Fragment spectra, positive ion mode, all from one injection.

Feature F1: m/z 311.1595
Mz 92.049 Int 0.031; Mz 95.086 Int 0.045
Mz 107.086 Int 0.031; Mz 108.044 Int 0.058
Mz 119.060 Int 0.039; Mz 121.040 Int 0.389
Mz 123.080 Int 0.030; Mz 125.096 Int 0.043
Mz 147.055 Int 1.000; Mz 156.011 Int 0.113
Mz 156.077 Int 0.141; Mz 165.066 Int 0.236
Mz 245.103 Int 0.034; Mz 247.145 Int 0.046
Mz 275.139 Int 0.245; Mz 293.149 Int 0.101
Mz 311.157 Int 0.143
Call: Ion formula probably C15H23N2O5+. The call may need more than this one scan. Confidence 0.59. Elutes at 3.5 min.
Peak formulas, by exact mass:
311.157 = C15H23N2O5+ (precursor)
293.149 = C15H21N2O4+ loss of H2O
275.139 = C15H19N2O3+ loss of 2 H2O
247.145 = C14H19N2O2+ loss of CH2O2 + H2O
165.066 = C8H9N2O2+
147.055 = C8H7N2O+
121.040 = C6H5N2O+
108.044 = C6H6NO+
95.086 = C7H11+

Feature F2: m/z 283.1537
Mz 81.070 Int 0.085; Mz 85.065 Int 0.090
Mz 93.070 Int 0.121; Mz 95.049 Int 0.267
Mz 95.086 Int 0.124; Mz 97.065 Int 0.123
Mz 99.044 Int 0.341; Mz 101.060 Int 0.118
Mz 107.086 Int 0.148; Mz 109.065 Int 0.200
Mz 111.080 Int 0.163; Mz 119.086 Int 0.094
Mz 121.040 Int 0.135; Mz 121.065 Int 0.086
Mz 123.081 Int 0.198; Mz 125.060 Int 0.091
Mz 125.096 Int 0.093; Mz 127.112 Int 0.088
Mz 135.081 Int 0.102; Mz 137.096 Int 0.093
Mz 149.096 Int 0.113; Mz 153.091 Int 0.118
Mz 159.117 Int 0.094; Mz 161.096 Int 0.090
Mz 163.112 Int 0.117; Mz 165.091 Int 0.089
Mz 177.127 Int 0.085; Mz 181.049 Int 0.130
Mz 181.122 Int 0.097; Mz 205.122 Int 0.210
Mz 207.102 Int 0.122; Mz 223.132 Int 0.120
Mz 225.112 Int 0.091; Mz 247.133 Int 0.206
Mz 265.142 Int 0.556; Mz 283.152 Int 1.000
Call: Composition C15H23O5+; not identified further. Confidence 1.00. Elutes at 2.9 min.
Ranked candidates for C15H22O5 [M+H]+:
artemisinin, CC1CCC2C(C)C(=O)OC3OC4(C)CCC1C32OO4 (46%)
CCC1C(=O)OC2OC3(C)CCC4CCCC1C42OO3 (10%)
CC1CCC2CC(=O)OC3(C)OC4(C)CCC1C23OO4 (6%)
CC1CCC23OOC(C)(O2)C2OC3(C1)C(C)C(=O)C2C (3%)
3,4-dimethyl-5-carboxyethyl-2-furanhexanoic acid, Cc1c(CCCCCC(=O)O)oc(CCC(=O)O)c1C (3%)
something else (32%)
Peak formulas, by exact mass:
283.152 = C15H23O5+ (precursor)
247.133 = C15H19O3+ loss of 2 H2O
225.112 = C12H17O4+ loss of C3H6O
223.132 = C13H19O3+ loss of C2H4O2
207.102 = C12H15O3+ loss of C3H8O2
205.122 = C13H17O2+ loss of C2H6O3
181.122 = C11H17O2+
181.049 = C9H9O4+
177.127 = C12H17O+
165.091 = C10H13O2+
163.112 = C11H15O+
161.096 = C11H13O+
159.117 = C12H15+
153.091 = C9H13O2+
149.096 = C10H13O+
137.096 = C9H13O+
127.112 = C8H15O+
125.060 = C7H9O2+
123.081 = C8H11O+
121.065 = C8H9O+
119.086 = C9H11+
111.080 = C7H11O+
109.065 = C7H9O+
107.086 = C8H11+
101.060 = C5H9O2+
99.044 = C5H7O2+
97.065 = C6H9O+
95.086 = C7H11+
95.049 = C6H7O+
93.070 = C7H9+
85.065 = C5H9O+
81.070 = C6H9+

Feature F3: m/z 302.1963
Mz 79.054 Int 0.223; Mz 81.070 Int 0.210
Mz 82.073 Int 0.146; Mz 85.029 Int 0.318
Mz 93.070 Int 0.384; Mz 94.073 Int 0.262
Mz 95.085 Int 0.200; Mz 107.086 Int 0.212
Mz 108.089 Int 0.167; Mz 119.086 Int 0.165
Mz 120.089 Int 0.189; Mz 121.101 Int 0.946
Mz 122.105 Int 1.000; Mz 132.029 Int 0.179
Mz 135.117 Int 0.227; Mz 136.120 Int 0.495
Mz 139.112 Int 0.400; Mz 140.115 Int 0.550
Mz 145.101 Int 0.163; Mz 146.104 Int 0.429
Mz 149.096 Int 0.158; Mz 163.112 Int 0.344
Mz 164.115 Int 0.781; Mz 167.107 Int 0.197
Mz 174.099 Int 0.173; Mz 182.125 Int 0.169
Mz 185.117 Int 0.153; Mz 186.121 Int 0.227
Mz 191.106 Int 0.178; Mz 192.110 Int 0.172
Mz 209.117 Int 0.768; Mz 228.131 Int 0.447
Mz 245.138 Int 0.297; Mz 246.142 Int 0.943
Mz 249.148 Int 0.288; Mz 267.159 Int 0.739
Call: Ion formula probably C15H28NO5+. Confidence 0.61. Elutes at 3.1 min.
Peak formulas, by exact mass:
267.159 = C15H23O4+ loss of H2O + NH3
249.148 = C15H21O3+ loss of 2 H2O + NH3
245.138 = C12H21O5+ loss of C3H7N
209.117 = C12H17O3+ loss of C3H11NO2
191.106 = C12H15O2+
185.117 = C10H17O3+
167.107 = C10H15O2+
163.112 = C11H15O+
149.096 = C10H13O+
145.101 = C11H13+
139.112 = C9H15O+
135.117 = C10H15+
121.101 = C9H13+
119.086 = C9H11+
107.086 = C8H11+
95.085 = C7H11+
93.070 = C7H9+
85.029 = C4H5O2+
81.070 = C6H9+
79.054 = C6H7+

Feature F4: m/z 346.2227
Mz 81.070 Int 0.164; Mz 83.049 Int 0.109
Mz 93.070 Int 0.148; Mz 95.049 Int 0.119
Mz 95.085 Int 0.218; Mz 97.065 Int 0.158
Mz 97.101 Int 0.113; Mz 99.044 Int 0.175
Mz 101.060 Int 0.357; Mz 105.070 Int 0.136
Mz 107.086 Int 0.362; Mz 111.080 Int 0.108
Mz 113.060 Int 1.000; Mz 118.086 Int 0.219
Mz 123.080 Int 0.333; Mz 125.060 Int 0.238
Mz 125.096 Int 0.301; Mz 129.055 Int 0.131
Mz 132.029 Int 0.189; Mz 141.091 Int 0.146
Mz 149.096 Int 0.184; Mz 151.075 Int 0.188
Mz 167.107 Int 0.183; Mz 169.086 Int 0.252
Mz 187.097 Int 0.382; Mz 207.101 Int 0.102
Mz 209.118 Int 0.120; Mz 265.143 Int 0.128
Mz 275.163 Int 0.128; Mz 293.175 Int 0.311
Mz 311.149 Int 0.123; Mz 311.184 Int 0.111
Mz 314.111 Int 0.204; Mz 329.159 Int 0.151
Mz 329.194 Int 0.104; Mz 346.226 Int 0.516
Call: Formula candidates: C17H32NO6+ 0.90. Assuming C17H32NO6+: fragment formulas: 311.184 C17H27O5+, 293.175 C17H25O4+, 275.163 C17H23O3+, 265.143 C15H21O4+, 187.097 C9H15O4+, 169.086 C9H13O3+, 167.107 C10H15O2+, 151.075 C9H11O2+, 149.096 C10H13O+, 141.091 C8H13O2+, 129.055 C6H9O3+, 125.060 C7H9O2+, 123.080 C8H11O+, 113.060 C6H9O2+, 111.080 C7H11O+, 107.086 C8H11+, 105.070 C8H9+, 101.060 C5H9O2+, 99.044 C5H7O2+, 97.101 C7H13+, 97.065 C6H9O+, 95.085 C7H11+, 95.049 C6H7O+, 93.070 C7H9+, 83.049 C5H7O+, 81.070 C6H9+. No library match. Elutes at 3.2 min.

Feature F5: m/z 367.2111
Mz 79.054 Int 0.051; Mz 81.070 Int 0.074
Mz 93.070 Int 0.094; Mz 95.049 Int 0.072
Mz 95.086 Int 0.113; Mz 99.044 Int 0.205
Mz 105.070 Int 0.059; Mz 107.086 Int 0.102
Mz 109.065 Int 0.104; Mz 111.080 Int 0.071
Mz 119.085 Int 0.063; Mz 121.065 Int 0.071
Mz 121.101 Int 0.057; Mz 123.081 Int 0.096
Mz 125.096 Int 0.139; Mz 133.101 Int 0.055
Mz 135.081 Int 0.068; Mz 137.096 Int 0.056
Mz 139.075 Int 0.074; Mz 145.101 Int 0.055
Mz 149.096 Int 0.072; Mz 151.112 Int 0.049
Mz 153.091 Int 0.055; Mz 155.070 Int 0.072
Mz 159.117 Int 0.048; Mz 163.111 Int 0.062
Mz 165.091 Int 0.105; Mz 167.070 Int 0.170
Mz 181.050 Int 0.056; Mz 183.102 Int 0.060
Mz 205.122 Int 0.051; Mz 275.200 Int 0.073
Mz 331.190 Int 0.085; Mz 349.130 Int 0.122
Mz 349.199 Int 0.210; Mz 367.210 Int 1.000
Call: Composition C20H31O6+; not identified further. A better scan would help confirm this. Confidence 0.95. Elutes at 3.6 min.
Peak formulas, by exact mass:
367.210 = C20H31O6+ (precursor)
331.190 = C20H27O4+ loss of 2 H2O
275.200 = C18H27O2+ loss of C2H4O4
205.122 = C13H17O2+
183.102 = C10H15O3+
181.050 = C9H9O4+
167.070 = C9H11O3+
165.091 = C10H13O2+
163.111 = C11H15O+
159.117 = C12H15+
155.070 = C8H11O3+
153.091 = C9H13O2+
151.112 = C10H15O+
149.096 = C10H13O+
145.101 = C11H13+
139.075 = C8H11O2+
137.096 = C9H13O+
133.101 = C10H13+
123.081 = C8H11O+
121.101 = C9H13+
121.065 = C8H9O+
119.085 = C9H11+
111.080 = C7H11O+
109.065 = C7H9O+
107.086 = C8H11+
105.070 = C8H9+
99.044 = C5H7O2+
95.086 = C7H11+
95.049 = C6H7O+
93.070 = C7H9+
81.070 = C6H9+
79.054 = C6H7+

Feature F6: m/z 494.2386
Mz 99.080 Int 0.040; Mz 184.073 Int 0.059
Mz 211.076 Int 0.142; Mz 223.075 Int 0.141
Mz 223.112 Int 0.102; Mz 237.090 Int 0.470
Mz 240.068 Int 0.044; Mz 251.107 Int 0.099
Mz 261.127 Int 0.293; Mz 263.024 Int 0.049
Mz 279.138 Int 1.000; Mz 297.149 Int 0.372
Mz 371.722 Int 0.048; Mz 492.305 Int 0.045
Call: Composition C25H36NO9+; not identified further. Confidence 1.00. Elutes at 2.9 min.
Peak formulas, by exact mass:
297.149 = C19H21O3+
261.127 = C19H17O+
251.107 = C17H15O2+
237.090 = C16H13O2+
223.112 = C16H15O+
223.075 = C15H11O2+
211.076 = C14H11O2+

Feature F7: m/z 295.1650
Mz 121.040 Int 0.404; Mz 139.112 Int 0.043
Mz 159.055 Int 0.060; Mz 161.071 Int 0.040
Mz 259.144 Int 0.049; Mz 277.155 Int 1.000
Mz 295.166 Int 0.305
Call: Likely formula C15H22N2O4 ([M+H]+, ion C15H23N2O4+). A better scan would help confirm this. Confidence 0.80. Elutes at 3.4 min.
Peak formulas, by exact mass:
295.166 = C15H23N2O4+ (precursor)
277.155 = C15H21N2O3+ loss of H2O
259.144 = C15H19N2O2+ loss of 2 H2O
159.055 = C9H7N2O+
139.112 = C9H15O+
121.040 = C6H5N2O+

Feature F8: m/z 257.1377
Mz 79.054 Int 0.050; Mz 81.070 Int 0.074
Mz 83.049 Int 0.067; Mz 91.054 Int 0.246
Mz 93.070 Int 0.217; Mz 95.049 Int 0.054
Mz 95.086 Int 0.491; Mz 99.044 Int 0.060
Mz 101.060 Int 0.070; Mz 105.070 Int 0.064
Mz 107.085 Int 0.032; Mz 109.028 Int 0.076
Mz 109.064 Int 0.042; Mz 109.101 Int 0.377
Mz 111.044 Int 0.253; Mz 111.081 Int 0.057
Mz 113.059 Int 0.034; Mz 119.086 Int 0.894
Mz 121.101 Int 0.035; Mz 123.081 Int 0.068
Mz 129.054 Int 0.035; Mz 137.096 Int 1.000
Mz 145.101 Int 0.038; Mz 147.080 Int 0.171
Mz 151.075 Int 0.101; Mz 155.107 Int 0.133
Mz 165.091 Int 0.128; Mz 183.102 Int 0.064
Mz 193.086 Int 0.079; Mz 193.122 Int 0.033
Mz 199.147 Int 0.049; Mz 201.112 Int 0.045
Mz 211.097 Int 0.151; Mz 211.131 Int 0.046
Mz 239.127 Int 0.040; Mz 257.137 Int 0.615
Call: Ion formula probably C13H21O5+. A better scan would help confirm this. Confidence 0.79. Elutes at 3.2 min.
Peak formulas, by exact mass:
257.137 = C13H21O5+ (precursor)
211.097 = C11H15O4+ loss of C2H6O
201.112 = C10H17O4+ loss of C3H4O
193.086 = C11H13O3+ loss of C2H8O2
183.102 = C10H15O3+ loss of C3H6O2
165.091 = C10H13O2+ loss of C3H8O3
155.107 = C9H15O2+
151.075 = C9H11O2+
147.080 = C10H11O+
137.096 = C9H13O+
123.081 = C8H11O+
119.086 = C9H11+
111.081 = C7H11O+
111.044 = C6H7O2+
109.101 = C8H13+
109.064 = C7H9O+
109.028 = C6H5O2+
105.070 = C8H9+
101.060 = C5H9O2+
99.044 = C5H7O2+
95.086 = C7H11+
95.049 = C6H7O+
93.070 = C7H9+
91.054 = C7H7+
83.049 = C5H7O+
81.070 = C6H9+
79.054 = C6H7+

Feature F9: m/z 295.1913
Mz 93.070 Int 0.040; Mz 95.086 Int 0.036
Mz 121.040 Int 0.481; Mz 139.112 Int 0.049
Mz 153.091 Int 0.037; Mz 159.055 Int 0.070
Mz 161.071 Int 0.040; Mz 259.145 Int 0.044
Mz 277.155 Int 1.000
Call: Ion formula probably C17H27O4+. A better scan would help confirm this. Much of the strong signal is not assigned to this ion. Elutes at 3.4 min.

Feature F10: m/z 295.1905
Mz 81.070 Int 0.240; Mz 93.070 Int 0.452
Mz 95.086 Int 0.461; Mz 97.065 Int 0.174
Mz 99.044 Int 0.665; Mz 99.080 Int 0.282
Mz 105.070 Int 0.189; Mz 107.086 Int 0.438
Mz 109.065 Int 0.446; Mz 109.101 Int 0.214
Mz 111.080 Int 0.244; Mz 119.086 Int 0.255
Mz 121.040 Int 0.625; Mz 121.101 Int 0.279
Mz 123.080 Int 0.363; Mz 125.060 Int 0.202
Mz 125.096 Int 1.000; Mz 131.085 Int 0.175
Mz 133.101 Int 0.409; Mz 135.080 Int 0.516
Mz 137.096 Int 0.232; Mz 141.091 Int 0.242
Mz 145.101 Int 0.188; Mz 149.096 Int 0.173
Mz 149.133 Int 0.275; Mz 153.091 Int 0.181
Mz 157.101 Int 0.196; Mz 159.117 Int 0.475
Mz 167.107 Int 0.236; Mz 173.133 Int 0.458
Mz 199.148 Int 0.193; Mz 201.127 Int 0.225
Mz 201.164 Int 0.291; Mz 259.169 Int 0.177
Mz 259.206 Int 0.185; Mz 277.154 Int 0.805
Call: Likely formula C17H26O4 ([M+H]+, ion C17H27O4+). Confidence 0.74. Elutes at 3.2 min.
Peak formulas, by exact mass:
259.169 = C17H23O2+ loss of 2 H2O
201.164 = C15H21+ loss of C2H6O4
201.127 = C14H17O+ loss of C3H10O3
199.148 = C15H19+ loss of C2H8O4
173.133 = C13H17+
167.107 = C10H15O2+
159.117 = C12H15+
157.101 = C12H13+
153.091 = C9H13O2+
149.133 = C11H17+
149.096 = C10H13O+
145.101 = C11H13+
141.091 = C8H13O2+
137.096 = C9H13O+
133.101 = C10H13+
131.085 = C10H11+
125.060 = C7H9O2+
123.080 = C8H11O+
121.101 = C9H13+
119.086 = C9H11+
111.080 = C7H11O+
109.101 = C8H13+
109.065 = C7H9O+
107.086 = C8H11+
105.070 = C8H9+
99.080 = C6H11O+
99.044 = C5H7O2+
97.065 = C6H9O+
95.086 = C7H11+
93.070 = C7H9+
81.070 = C6H9+

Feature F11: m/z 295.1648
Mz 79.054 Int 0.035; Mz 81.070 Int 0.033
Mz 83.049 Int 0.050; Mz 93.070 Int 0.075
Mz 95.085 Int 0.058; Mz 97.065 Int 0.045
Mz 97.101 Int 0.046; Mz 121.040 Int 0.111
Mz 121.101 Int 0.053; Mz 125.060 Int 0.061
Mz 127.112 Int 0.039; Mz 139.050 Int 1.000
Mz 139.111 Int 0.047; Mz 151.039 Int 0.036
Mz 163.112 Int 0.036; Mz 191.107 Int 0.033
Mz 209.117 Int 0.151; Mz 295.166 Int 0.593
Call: Formula candidates: C15H23N2O4+ 0.71. If right, neutral C15H22N2O4, [M+H]+. Assuming C15H23N2O4+: assigned ions: 209.117 C12H17O3+, 139.111 C9H15O+, 139.050 C6H7N2O2+, 125.060 C7H9O2+, 121.101 C9H13+, 121.040 C6H5N2O+, 97.101 C7H13+, 97.065 C6H9O+, 95.085 C7H11+, 93.070 C7H9+, 83.049 C5H7O+. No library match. Elutes at 2.9 min.

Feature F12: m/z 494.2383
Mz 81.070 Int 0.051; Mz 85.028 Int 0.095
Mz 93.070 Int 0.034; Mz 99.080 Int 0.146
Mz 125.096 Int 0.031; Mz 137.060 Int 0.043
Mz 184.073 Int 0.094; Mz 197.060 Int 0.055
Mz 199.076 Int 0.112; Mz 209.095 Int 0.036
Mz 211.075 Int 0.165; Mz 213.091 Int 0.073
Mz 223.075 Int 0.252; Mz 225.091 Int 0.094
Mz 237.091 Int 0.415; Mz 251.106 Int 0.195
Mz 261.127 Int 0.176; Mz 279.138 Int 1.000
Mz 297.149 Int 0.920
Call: Likely formula C25H32O9 ([M+NH4]+, ion C25H36NO9+). Confidence 0.97. Elutes at 3.3 min.
Peak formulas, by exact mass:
297.149 = C19H21O3+
261.127 = C19H17O+
251.106 = C17H15O2+
237.091 = C16H13O2+
225.091 = C15H13O2+
223.075 = C15H11O2+
213.091 = C14H13O2+
211.075 = C14H11O2+
199.076 = C13H11O2+
197.060 = C13H9O2+
137.060 = C8H9O2+
99.080 = C6H11O+
85.028 = C4H5O2+
81.070 = C6H9+

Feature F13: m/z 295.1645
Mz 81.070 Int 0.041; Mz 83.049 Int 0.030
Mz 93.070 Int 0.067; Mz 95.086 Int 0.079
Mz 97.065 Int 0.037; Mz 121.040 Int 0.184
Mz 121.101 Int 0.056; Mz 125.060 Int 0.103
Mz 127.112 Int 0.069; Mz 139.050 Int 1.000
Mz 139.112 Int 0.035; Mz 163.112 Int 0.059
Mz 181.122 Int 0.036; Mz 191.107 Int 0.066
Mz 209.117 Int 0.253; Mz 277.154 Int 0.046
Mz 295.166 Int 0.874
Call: Ion formula probably C15H23N2O4+. A better scan would help confirm this. Confidence 0.73. Elutes at 3.0 min.
Peak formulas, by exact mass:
295.166 = C15H23N2O4+ (precursor)
277.154 = C15H21N2O3+ loss of H2O
209.117 = C12H17O3+ loss of C3H6N2O
191.107 = C12H15O2+
163.112 = C11H15O+
139.050 = C6H7N2O2+
127.112 = C8H15O+
125.060 = C7H9O2+
121.101 = C9H13+
121.040 = C6H5N2O+
95.086 = C7H11+
93.070 = C7H9+
81.070 = C6H9+

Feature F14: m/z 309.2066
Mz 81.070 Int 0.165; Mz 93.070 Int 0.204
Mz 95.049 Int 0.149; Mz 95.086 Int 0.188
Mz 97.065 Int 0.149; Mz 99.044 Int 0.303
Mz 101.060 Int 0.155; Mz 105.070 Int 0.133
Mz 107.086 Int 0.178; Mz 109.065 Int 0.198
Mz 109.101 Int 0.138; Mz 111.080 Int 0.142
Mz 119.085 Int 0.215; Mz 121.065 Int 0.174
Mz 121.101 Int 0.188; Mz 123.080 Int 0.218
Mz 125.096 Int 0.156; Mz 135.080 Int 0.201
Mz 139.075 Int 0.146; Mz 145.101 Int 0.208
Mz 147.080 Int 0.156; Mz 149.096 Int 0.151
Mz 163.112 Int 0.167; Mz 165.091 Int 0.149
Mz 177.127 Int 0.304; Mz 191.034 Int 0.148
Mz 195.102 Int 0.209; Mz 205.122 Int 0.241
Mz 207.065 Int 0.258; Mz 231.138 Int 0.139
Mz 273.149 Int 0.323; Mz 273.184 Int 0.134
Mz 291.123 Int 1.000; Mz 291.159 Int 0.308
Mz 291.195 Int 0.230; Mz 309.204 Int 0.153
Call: Ion formula probably C18H29O4+. Confidence 0.79. Elutes at 3.6 min.
Peak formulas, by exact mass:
309.204 = C18H29O4+ (precursor)
291.195 = C18H27O3+ loss of H2O
273.184 = C18H25O2+ loss of 2 H2O
231.138 = C15H19O2+ loss of C3H10O2
205.122 = C13H17O2+
195.102 = C11H15O3+
177.127 = C12H17O+
165.091 = C10H13O2+
163.112 = C11H15O+
149.096 = C10H13O+
147.080 = C10H11O+
145.101 = C11H13+
139.075 = C8H11O2+
123.080 = C8H11O+
121.101 = C9H13+
121.065 = C8H9O+
119.085 = C9H11+
111.080 = C7H11O+
109.101 = C8H13+
109.065 = C7H9O+
107.086 = C8H11+
105.070 = C8H9+
101.060 = C5H9O2+
99.044 = C5H7O2+
97.065 = C6H9O+
95.086 = C7H11+
95.049 = C6H7O+
93.070 = C7H9+
81.070 = C6H9+

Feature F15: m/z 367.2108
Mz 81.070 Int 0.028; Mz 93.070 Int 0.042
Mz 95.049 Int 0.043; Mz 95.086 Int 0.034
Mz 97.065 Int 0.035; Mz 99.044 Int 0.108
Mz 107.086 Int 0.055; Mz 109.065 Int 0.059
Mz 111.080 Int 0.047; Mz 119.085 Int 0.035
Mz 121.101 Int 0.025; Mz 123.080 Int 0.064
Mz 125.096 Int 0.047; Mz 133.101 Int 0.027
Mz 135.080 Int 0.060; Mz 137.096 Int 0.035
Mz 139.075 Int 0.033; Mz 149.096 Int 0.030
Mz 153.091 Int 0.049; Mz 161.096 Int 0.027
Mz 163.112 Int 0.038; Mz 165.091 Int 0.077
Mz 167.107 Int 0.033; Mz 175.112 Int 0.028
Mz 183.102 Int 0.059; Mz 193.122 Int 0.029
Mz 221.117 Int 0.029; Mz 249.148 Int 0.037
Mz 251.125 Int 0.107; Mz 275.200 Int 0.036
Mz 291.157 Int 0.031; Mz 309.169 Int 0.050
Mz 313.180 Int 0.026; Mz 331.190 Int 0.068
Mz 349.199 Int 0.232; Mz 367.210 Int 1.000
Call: Ion formula probably C18H32NaO6+. Confidence 0.77. Elutes at 3.4 min.
Peak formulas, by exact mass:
367.210 = C18H32NaO6+ (precursor)
349.199 = C18H30NaO5+ loss of H2O
291.157 = C15H24NaO4+ loss of C3H8O2
275.200 = C18H27O2+ loss of H5NaO4
251.125 = C12H20NaO4+
249.148 = C15H21O3+
193.122 = C12H17O2+
183.102 = C10H15O3+
175.112 = C12H15O+
167.107 = C10H15O2+
165.091 = C10H13O2+
163.112 = C11H15O+
161.096 = C11H13O+
153.091 = C9H13O2+
149.096 = C10H13O+
139.075 = C8H11O2+
137.096 = C9H13O+
133.101 = C10H13+
123.080 = C8H11O+
121.101 = C9H13+
119.085 = C9H11+
111.080 = C7H11O+
109.065 = C7H9O+
107.086 = C8H11+
99.044 = C5H7O2+
97.065 = C6H9O+
95.086 = C7H11+
95.049 = C6H7O+
93.070 = C7H9+
81.070 = C6H9+

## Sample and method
Organism listed for the study: Homo sapiens
Instrument: Q Exactive
Material: surface swab
Setting: house
Extract: ethanol
Data set: Homechem LCMS data
Tags: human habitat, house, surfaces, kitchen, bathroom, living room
